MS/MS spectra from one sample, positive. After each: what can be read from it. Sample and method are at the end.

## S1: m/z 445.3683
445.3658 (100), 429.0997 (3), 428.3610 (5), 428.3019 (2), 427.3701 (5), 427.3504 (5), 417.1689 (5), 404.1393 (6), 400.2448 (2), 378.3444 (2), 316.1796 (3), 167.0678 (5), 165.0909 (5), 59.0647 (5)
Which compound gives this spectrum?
Ion formula probably C29H49O3+. This scan alone may not settle the call. Observed at 227 s.

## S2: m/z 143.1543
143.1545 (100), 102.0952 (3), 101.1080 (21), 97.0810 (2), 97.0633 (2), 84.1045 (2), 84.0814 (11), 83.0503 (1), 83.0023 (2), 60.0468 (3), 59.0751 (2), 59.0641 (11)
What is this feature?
Likely formula C8H18N2 ([M+H]+, ion C8H19N2+). Likely class: Organonitrogen compounds. Observed at 231 s.
Candidates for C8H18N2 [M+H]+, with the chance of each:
N,N'-di(propan-2-yl)ethene-1,2-diamine, CC(C)NC=CNC(C)C (0.06)
N,N'-di(propan-2-yl)ethanimidamide, CC(=NC(C)C)NC(C)C (0.06)
not listed (0.88)
Peak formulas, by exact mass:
143.1545 C8H19N2+ (precursor)
101.1080 C5H13N2+ (C3H6 lost)
84.0814 C5H10N+ (C3H9N lost)

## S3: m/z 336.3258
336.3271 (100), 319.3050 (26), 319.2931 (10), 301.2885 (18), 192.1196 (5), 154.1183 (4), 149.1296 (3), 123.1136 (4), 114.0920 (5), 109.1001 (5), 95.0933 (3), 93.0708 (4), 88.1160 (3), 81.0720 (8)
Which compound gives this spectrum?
Ion formula C22H42NO+; adduct and structure open. This scan alone may not settle the call. Observed at 231 s.

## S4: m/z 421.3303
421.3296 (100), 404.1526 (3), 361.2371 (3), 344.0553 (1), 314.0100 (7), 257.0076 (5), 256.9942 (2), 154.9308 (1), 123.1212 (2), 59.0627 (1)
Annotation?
Ion formula probably C26H45O4+. Observed at 233 s.

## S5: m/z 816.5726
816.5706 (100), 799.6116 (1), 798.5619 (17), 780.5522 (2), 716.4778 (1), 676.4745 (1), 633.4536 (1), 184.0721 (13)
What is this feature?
Losses from the precursor: H2O to 798.5619, 2 H2O to 780.5522. Observed at 235 s.

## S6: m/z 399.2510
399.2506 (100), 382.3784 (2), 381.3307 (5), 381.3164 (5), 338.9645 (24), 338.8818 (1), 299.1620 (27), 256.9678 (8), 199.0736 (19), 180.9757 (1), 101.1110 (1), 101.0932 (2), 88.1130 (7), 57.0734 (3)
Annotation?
Ion formula probably C18H40O7P+. This scan alone may not settle the call. Observed at 236 s.

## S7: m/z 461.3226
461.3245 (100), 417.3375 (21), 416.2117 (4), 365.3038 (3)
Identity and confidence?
Ion formula C26H46NaO5+; adduct and structure open. Another ion of the same compound would help confirm this. Observed at 239 s.

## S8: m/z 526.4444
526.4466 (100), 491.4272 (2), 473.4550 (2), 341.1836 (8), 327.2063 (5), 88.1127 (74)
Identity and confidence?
Candidate ion formulas, none certain: C31H60NO5+ (50% of fragment height). Low-mass fragments fit 88.1127 C5H14N+. Observed at 239 s.

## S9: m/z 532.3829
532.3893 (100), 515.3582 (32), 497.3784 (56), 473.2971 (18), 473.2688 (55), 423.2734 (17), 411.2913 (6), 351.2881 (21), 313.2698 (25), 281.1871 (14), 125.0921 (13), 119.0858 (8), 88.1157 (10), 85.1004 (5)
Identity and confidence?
Losses from the precursor: NH3 to 515.3582. Low-mass fragments fit 119.0858 C9H11+, 85.1004 C6H13+. Observed at 242 s.

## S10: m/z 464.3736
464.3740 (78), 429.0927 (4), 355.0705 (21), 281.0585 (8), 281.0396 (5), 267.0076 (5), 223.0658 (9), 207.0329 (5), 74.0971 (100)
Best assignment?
Ion formula probably C28H50NO4+. Likely class: Steroids and steroid derivatives. Observed at 245 s.
Peak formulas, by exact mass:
464.3740 C28H50NO4+ (precursor)
74.0971 C4H12N+

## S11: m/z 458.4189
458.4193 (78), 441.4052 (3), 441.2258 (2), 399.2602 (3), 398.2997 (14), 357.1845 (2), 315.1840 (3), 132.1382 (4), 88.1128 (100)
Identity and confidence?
Candidate ion formulas, none certain: C27H56NO4+ (40% of fragment height). Low-mass fragments fit 88.1128 C5H14N+. Observed at 249 s.

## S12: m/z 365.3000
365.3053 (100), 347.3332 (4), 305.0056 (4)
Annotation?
Ion formula probably C21H42NaO3+. Another ion of the same compound would help confirm this. Observed at 254 s.

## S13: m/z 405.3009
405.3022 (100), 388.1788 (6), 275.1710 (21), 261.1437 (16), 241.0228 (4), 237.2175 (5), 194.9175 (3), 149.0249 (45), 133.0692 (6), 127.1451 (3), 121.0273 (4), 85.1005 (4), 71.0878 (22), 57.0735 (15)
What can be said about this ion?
Ion formula probably C25H41O4+. This scan alone may not settle the call. Observed at 256 s.

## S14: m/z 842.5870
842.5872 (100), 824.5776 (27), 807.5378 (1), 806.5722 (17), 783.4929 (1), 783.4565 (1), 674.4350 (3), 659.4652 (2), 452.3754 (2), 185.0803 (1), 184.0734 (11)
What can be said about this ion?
Losses from the precursor: H2O to 824.5776, 2 H2O to 806.5722. Observed at 258 s.

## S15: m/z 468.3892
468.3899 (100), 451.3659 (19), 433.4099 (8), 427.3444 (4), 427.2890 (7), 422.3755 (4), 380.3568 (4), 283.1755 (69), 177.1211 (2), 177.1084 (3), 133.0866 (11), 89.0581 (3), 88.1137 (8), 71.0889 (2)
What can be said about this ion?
Ion formula probably C24H54NO7+. This spectrum alone may not be enough to confirm it. Observed at 265 s.
Peak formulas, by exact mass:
468.3899 C24H54NO7+ (precursor)
451.3659 C24H51O7+ (NH3 lost)
283.1755 C12H27O7+ (C12H27N lost)

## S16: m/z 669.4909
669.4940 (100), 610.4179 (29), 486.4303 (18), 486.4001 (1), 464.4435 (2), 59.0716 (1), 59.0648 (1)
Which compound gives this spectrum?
Likely formula C35H71N2O6P ([M+Na]+, ion C35H71N2NaO6P+). Likely class: Sphingolipids. Observed at 268 s.
Peak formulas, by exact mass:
669.4940 C35H71N2NaO6P+ (precursor)
610.4179 C32H62NNaO6P+ (C3H9N lost)

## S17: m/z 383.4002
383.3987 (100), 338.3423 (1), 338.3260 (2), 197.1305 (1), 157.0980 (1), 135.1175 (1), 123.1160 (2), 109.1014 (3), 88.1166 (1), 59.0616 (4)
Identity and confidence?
Losses from the precursor: C2H7N to 338.3423. Low-mass fragments fit 135.1175 C10H15+, 109.1014 C8H13+. Observed at 269 s.

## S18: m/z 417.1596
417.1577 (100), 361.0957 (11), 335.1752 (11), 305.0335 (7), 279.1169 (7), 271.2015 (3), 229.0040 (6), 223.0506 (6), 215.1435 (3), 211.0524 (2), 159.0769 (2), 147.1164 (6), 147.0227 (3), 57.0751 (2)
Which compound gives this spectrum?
[M+H]+ of C19H30O6P2; best candidate, uncertain: CC(C)(C)c1ccc(OP2OCC3(COP(O)OC3)CO2)c(C(C)(C)C)c1. This scan alone may not settle the call. Observed at 270 s.
Candidates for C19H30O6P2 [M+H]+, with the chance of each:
CC(C)(C)c1ccc(OP2OCC3(COP(O)OC3)CO2)c(C(C)(C)C)c1 (0.51)
not listed (0.49)
Peak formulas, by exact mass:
417.1577 C19H31O6P2+ (precursor)
361.0957 C15H23O6P2+ (C4H8 lost)
335.1752 C19H28O3P+ (H3O3P lost)
305.0335 C11H15O6P2+ (C8H16 lost)
215.1435 C15H19O+
211.0524 C10H12O3P+
147.1164 C11H15+

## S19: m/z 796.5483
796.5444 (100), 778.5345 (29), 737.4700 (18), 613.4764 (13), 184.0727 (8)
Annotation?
A weak lead: PC 34:2;O, C42H80NO9P, [M+Na]+. Another ion of the same compound would help confirm this. Observed at 271 s.
Peak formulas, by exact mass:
796.5444 C42H80NNaO9P+ (precursor)
778.5345 C42H78NNaO8P+ (H2O lost)
737.4700 C39H71NaO9P+ (C3H9N lost)

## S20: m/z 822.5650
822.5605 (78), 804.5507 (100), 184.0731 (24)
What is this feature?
Likely the lipid PC 38:6;O (C46H80NO9P, [M+H]+). Observed at 271 s.
Peak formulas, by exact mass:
822.5605 C46H81NO9P+ (precursor)
804.5507 C46H79NO8P+ (H2O lost)
184.0731 C5H15NO4P+

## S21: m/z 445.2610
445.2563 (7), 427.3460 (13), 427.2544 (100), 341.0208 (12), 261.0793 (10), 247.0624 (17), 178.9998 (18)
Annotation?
Candidate ion formulas, none certain: C23H41O6S+ (76% of fragment height). Losses from the precursor: H2O to 427.2544. Observed at 272 s.

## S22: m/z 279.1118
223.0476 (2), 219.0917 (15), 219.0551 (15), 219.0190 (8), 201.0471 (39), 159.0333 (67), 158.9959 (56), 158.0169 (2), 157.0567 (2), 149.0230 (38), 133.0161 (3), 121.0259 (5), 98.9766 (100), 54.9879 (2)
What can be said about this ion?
Reads as metal adduct ion. Observed at 274 s.

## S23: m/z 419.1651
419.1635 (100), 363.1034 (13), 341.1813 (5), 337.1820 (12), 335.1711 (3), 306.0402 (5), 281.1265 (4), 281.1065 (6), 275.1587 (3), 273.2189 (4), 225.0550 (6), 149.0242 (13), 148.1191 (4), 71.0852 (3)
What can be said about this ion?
Losses from the precursor: C4H8 to 363.1034. Low-mass fragments fit 71.0852 C5H11+. Observed at 274 s.

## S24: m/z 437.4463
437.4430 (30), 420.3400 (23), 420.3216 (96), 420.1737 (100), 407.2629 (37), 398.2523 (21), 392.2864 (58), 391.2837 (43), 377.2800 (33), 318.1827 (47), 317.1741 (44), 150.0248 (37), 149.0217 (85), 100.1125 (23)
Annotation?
Ion formula probably C28H57N2O+. This scan alone may not settle the call. Much of the strong signal is not assigned to this ion. Observed at 275 s.

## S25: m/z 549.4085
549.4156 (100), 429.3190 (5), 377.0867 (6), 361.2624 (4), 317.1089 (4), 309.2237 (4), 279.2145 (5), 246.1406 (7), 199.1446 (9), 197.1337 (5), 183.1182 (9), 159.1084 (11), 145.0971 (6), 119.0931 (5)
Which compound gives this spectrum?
Low-mass fragments fit 145.0971 C6H13N2O2+. Observed at 275 s.

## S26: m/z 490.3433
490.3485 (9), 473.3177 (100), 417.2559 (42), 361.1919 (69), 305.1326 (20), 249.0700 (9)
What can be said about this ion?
Ion formula probably C29H49NO3P+. Likely class: Benzene and substituted derivatives. Observed at 277 s.
Candidates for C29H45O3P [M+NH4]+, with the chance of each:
bis(2,4-ditert-butylphenyl) methyl phosphite, COP(Oc1ccc(C(C)(C)C)cc1C(C)(C)C)Oc1ccc(C(C)(C)C)cc1C(C)(C)C (0.30)
CC(C)(C)c1ccc(OP(C)(=O)Oc2ccc(C(C)(C)C)cc2C(C)(C)C)c(C(C)(C)C)c1 (0.11)
not listed (0.59)
Peak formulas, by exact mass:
490.3485 C29H49NO3P+ (precursor)
473.3177 C29H46O3P+ (NH3 lost)
417.2559 C25H38O3P+ (C4H11N lost)
361.1919 C21H30O3P+ (C8H19N lost)

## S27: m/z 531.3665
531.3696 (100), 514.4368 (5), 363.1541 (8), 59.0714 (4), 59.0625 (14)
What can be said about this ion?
Ion formula probably C31H52N2O3P+. Another ion of the same compound would help confirm this. Observed at 277 s.

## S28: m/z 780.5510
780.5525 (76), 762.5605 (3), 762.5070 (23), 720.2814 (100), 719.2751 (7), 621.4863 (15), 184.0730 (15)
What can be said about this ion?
Ion formula C44H79NO8P+; adduct and structure open. Much of the strong signal is not assigned to this ion. Observed at 278 s.

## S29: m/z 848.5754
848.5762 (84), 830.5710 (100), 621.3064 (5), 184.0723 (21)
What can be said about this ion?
Likely the lipid PC 40:7;O (C48H82NO9P, [M+H]+). Observed at 279 s.
Peak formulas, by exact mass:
848.5762 C48H83NO9P+ (precursor)
830.5710 C48H81NO8P+ (H2O lost)
184.0723 C5H15NO4P+

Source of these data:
Method: positive mode
Run type: pooled QC
Data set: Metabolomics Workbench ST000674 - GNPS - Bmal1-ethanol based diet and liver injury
Keywords: Metabolomics Workbench, ST000674, MS analysis
